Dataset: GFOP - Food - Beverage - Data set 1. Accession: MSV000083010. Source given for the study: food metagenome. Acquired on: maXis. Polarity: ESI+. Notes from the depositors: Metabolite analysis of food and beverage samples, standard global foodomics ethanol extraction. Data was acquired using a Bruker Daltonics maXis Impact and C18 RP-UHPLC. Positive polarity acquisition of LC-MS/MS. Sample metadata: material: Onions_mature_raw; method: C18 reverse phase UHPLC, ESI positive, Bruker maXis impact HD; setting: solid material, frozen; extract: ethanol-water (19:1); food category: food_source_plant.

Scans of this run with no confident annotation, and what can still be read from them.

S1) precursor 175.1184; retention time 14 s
strong (>30%): 130.097 [C5H12N3O+] 70.066 [C4H8N+]
medium (5-30%): 175.117 158.091 116.070 [C5H10NO2+ (*CCCC(N)C(=O)O)]
weak (<5%): 117.073 112.084 98.060 [C5H8NO+] 97.075 71.067 71.050 68.049
[M+H]+ of C6H14N4O2, probably Arginine, NC(N)=NCCCC(N)C(=O)O. Likely class: Carboxylic acids and derivatives. Confidence 0.85.
Candidates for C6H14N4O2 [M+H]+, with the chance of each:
  Arginine, NC(N)=NCCCC(N)C(=O)O 85%
  something else 15%

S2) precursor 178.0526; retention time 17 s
strong (>30%): 88.039 [C3H6NO2+] 73.029 [C3H5O2+]
medium (5-30%): 137.015 114.036 89.046 89.007 87.029 83.072 82.064 81.059 80.051 70.030 [C3H4NO+]
weak (<5%): 97.028 90.018 74.031
[M+H]+ of C6H11NO3S; best candidate, uncertain: S-(1-Propenyl)-cysteine sulfoxide, CC=C[S+]([O-])CC(N)C(=O)O. Confidence 0.52.
Candidates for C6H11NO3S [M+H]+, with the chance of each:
  S-(1-Propenyl)-cysteine sulfoxide, CC=C[S+]([O-])CC(N)C(=O)O 52%
  something else 48%

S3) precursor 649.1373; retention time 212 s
strong (>30%): 649.137 [C27H30NaO17+ precursor] 487.084 [C21H20NaO12+]
medium (5-30%): 488.087 395.029 325.033 [C15H10NaO7+] 303.049 185.040
weak (<5%): 622.028 521.061 503.046 [C20H16NaO14+] 489.090 419.025 396.036 377.018 326.036 324.023 127.038
Tentatively q-Gal-glu, O=c1c(OC2OC(CO)C(O)C(O)C2O)c(-c2ccc(O)c(O)c2)oc2cc(OC3OC(CO)C(O)C(O)C3O)cc(O)c12 or a related isomer (C27H30O17, [M+Na]+). Confidence 0.52.
Candidates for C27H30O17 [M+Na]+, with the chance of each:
  q-Gal-glu, O=c1c(OC2OC(CO)C(O)C(O)C2O)c(-c2ccc(O)c(O)c2)oc2cc(OC3OC(CO)C(O)C(O)C3O)cc(O)c12 10%
  something else 90%

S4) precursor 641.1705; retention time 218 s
strong (>30%): 317.065 [C16H13O7+]
medium (5-30%): 318.068
weak (<5%): 602.022
Tentatively RH-Mpap, COc1cc(O)c2c(=O)c(OC3OC(CO)C(O)C(O)C3OC3OC(CO)C(O)C(O)C3O)c(-c3ccc(O)c(O)c3)oc2c1 or a related isomer (C28H32O17, [M+H]+). Likely class: Flavonoids. Confidence 0.53.
Candidates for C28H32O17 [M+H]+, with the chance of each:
  Isorhamnetin 3-gentiobioside, COc1cc(-c2oc3cc(O)cc(O)c3c(=O)c2OC2OC(COC3OC(CO)C(O)C(O)C3O)C(O)C(O)C2O)ccc1O 22%
  RH-Mpap, COc1cc(O)c2c(=O)c(OC3OC(CO)C(O)C(O)C3OC3OC(CO)C(O)C(O)C3O)c(-c3ccc(O)c(O)c3)oc2c1 4%
  COc1cc(-c2oc3cc(O)cc(O)c3c(=O)c2OC2OC(CO)C(OC3OC(CO)C(O)C(O)C3O)C(O)C2O)ccc1O 3%
  COc1cc(-c2oc3cc(O)cc(O)c3c(=O)c2OC2OC(CO)C(O)C(OC3OC(CO)C(O)C(O)C3O)C2O)ccc1O 3%
  something else 68%

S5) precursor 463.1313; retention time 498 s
strong (>30%): 300.062 299.062 225.043 223.064
medium (5-30%): 355.067 301.060 297.078 285.007 283.030 281.050 226.042 225.010 224.064 207.031 167.053
weak (<5%): 302.066 227.038
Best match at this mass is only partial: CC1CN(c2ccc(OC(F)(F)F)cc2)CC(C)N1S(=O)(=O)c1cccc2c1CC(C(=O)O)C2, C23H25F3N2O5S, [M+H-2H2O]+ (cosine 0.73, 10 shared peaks). Formula: undetermined.

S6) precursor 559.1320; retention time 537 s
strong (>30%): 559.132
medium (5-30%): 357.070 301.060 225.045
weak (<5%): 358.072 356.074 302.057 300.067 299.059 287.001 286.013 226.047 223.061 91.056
Reads as siloxane background ion. A better scan would help confirm this. Confidence 0.93.

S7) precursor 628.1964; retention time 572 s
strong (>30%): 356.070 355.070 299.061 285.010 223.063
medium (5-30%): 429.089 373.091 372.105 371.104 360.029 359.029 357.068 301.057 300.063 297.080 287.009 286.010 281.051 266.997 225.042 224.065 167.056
Reads as siloxane background ion. Confidence 0.95.

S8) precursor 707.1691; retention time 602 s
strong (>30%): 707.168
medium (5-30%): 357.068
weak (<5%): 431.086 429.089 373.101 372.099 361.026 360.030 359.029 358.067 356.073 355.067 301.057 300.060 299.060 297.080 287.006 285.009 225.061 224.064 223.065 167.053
Reads as siloxane background ion. A better scan would help confirm this. Confidence 0.93.

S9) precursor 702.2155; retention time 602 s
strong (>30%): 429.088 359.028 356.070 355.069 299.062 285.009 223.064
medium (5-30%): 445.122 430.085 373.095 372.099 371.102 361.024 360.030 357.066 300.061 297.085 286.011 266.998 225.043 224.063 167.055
Reads as siloxane background ion. Confidence 0.95.

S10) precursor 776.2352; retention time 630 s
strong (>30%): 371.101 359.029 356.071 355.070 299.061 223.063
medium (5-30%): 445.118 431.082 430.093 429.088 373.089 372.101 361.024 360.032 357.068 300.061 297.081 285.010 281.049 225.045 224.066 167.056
Reads as siloxane background ion. Confidence 0.95.

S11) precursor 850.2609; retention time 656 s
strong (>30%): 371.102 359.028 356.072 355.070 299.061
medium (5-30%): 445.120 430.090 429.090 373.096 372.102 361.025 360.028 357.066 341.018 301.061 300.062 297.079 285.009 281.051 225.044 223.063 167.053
Reads as siloxane background ion. Confidence 0.95.

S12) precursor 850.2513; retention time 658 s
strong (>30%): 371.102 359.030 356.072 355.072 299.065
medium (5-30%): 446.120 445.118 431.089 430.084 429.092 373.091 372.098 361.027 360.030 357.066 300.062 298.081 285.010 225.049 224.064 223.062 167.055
Reads as siloxane background ion. Confidence 0.95.

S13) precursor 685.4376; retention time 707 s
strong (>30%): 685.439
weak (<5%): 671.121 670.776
The ion is C42H63NaO4P+. Another ion of the same compound would help confirm this.

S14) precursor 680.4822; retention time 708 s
strong (>30%): 663.456 [C42H64O4P+] 608.395 607.391 [C38H56O4P+] 552.334 551.331 [C34H48O4P+] 495.266 [C30H40O4P+]
medium (5-30%): 665.451 664.456 609.393 553.340 551.255 496.270 475.292 439.201 [C26H32O4P+] 294.934 216.922
[M+NH4]+ of C42H63O4P, probably Tris(2,4-di-tert-butylphenyl)phosphate, CC(C)(C)c1ccc(OP(=O)(Oc2ccc(C(C)(C)C)cc2C(C)(C)C)Oc2ccc(C(C)(C)C)cc2C(C)(C)C)c(C(C)(C)C)c1. Confidence 0.80.
Candidates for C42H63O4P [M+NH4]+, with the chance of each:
  Tris(2,4-di-tert-butylphenyl)phosphate, CC(C)(C)c1ccc(OP(=O)(Oc2ccc(C(C)(C)C)cc2C(C)(C)C)Oc2ccc(C(C)(C)C)cc2C(C)(C)C)c(C(C)(C)C)c1 80%
  something else 20%

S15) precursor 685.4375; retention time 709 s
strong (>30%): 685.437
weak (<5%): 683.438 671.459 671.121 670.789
The ion is C42H63NaO4P+. Another ion of the same compound would help confirm this.

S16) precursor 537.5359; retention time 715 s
strong (>30%): 282.279 [C18H36NO+]
medium (5-30%): 299.306 [C18H39N2O+] 283.283 281.298
weak (<5%): 537.543 381.799 336.810 300.309 282.223 254.251 90.978
Tentatively N-[2-(hexadecanoylamino)ethyl]hexadecanamide, CCCCCCCCCCCCCCCC(=O)NCCNC(=O)CCCCCCCCCCCCCCC or a related isomer (C34H68N2O2, [M+H]+). A better scan would help confirm this. Confidence 0.61.
Candidates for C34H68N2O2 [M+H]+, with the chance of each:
  N-[2-(hexadecanoylamino)ethyl]hexadecanamide, CCCCCCCCCCCCCCCC(=O)NCCNC(=O)CCCCCCCCCCCCCCC 61%
  something else 39%

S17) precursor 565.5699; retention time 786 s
strong (>30%): 310.310 [C20H40NO+] 282.280 [C18H36NO+]
medium (5-30%): 565.575 327.339 [C20H43N2O+] 311.316 309.326 [C20H41N2+] 299.304 [C18H39N2O+] 283.282 281.294 [C18H37N2+] 226.949 158.964 107.966 90.978
weak (<5%): 563.369 562.402 328.348 300.312 284.287
Tentatively N-[2-(hexadecanoylamino)ethyl]octadecanamide, CCCCCCCCCCCCCCCCCC(=O)NCCNC(=O)CCCCCCCCCCCCCCC or a related isomer (C36H72N2O2, [M+H]+). Likely class: Fatty Acyls. Confidence 0.63.
Candidates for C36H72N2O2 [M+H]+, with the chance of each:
  N-[2-(hexadecanoylamino)ethyl]octadecanamide, CCCCCCCCCCCCCCCCCC(=O)NCCNC(=O)CCCCCCCCCCCCCCC 63%
  something else 37%

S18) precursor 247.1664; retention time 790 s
strong (>30%): 124.087 [C6H10N3+]
medium (5-30%): 165.113 [C8H13N4+] 148.086 [C8H10N3+] 125.090 107.060 [C6H7N2+]
weak (<5%): 189.110 149.085 83.061
Tentative composition C12H19N6+. Confidence 0.74.

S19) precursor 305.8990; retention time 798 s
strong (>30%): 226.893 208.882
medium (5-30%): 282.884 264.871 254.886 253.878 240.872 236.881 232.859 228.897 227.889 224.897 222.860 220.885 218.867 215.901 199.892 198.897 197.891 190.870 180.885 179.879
Reads as inorganic or metal-containing ion. Confidence 0.80.

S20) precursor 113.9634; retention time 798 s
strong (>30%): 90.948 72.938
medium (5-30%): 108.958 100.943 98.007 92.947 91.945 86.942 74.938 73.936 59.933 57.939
Likely iron adduct ion: FeC2H4NO+. Confidence 0.97.

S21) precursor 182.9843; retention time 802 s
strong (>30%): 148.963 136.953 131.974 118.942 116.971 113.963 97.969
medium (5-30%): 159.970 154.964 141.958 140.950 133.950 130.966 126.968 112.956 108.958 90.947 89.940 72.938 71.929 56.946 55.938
Reads as inorganic or metal-containing ion. A better scan would help confirm this. Confidence 0.78.
